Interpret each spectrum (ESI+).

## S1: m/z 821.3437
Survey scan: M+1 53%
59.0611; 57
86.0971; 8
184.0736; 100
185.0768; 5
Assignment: Small ions: 86.0971 C5H12N+, 59.0611 C2H7N2+. Retention 4.6 min.

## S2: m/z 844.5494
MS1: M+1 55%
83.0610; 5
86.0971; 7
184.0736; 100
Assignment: Ion formula probably C46H80NNaO9P+. Retention 4.6 min.

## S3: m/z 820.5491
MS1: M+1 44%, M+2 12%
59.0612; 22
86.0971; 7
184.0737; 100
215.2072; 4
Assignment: Fragments: 184.0737 C5H15NO4P+, 86.0971 C5H12N+. Likely the lipid PC 38:7;O (C46H78NO9P, [M+H]+). Retention 4.6 min.

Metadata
Organism: Danio rerio
Acquired on: Thermo Q Exactive HF-X Orbitrap
Time: 4 weeks
Material: muscle
Method: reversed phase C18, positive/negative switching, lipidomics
Genotype: wild type
This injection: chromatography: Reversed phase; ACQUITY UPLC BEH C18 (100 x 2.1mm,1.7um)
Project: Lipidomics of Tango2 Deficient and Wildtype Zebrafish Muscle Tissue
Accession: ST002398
